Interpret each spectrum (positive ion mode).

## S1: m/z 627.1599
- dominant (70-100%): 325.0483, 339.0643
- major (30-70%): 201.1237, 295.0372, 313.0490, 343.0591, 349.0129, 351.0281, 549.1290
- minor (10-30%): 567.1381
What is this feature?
Precursor loses C2H4O2 to 567.1381. Ranked ion formulas (unconfirmed): C25H31N4O13S+ 0.12. tR 2.6 min.

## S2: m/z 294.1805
- dominant (70-100%): 252.1710 [C13H22N3O2+ (C2H2O lost)]
- minor (10-30%): 210.1603 [C11H20N3O+ (C4H4O2 lost)], 234.1604 [C13H20N3O+ (C2H4O2 lost)]
- trace (0-10%): 134.0966 [C9H12N+], 151.1232, 192.1497, 193.1338 [C11H17N2O+], 253.1745, 276.1707 [C15H22N3O2+ (H2O lost)], 294.1810 [C15H24N3O3+ (precursor)]
What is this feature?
Likely formula C15H23N3O3 ([M+H]+, ion C15H24N3O3+). tR 2.8 min.

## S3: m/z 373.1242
- dominant (70-100%): 132.1020 [C6H14NO2+]
- major (30-70%): 319.0927 [C15H15N2O6+ (3 H2O lost)], 337.1032 [C15H17N2O7+ (2 H2O lost)]
- minor (10-30%): 195.0765 [C9H11N2O3+], 213.0871 [C9H13N2O4+], 241.0821 [C10H13N2O5+], 243.1341 [C11H19N2O4+]
- trace (0-10%): 129.0658 [C5H9N2O2+], 133.1052, 239.1028 [C11H15N2O4+]
Which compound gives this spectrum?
Likely formula C15H20N2O9 ([M+H]+, ion C15H21N2O9+). tR 2.2 min.

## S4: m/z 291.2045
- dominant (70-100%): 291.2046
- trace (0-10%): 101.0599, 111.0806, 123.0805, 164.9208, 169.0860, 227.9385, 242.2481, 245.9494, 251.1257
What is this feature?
Small ions: 123.0805 C8H11O+, 111.0806 C7H11O+, 101.0599 C5H9O2+. tR 5.7 min.

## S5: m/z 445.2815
- dominant (70-100%): 445.2815 [C24H37N4O4+ (precursor)]
- minor (10-30%): 401.2918 [C23H37N4O2+ (CO2 lost)]
- trace (0-10%): 103.0391 [C4H7O3+], 133.0861, 148.0605 [C5H10NO4+], 293.1502 [C15H21N2O4+], 311.1602, 315.1015, 318.1819 [C17H24N3O3+], 402.2961
Which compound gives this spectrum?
Best ion formula, uncertain: C24H37N4O4+. tR 2.5 min.

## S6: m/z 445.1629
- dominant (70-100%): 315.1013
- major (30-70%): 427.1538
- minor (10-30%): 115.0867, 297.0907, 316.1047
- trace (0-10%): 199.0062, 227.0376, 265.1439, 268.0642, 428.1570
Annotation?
Precursor loses H2O to 427.1538. Small ions: 115.0867 C5H11N2O+. Ranked ion formulas (unconfirmed): C19H29N2O8S+ 0.24. tR 2.4 min.

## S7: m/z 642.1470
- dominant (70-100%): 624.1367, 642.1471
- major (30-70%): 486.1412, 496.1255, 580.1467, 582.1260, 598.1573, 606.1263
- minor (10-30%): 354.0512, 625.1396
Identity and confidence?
Precursor loses H2O to 624.1367, 2 H2O to 606.1263, CO2 to 598.1573, C2H4O2 to 582.1260. Ranked ion formulas (unconfirmed): C25H31F3NO13S+ 0.50; C24H30F2NO17+ 0.50. tR 1.5 min.

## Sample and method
Sample origin: Mucilaginibacter sp. OK098
Acquired on: Q Exactive
Run details: material: culture supernatant; strain: Mucilaginibacter sp. OK098; method: C18 reverse phase, positive mode, Q Exactive; extract: methanol-water (1:1); medium: R2A
Study: Populus trees 153 microbial isolates
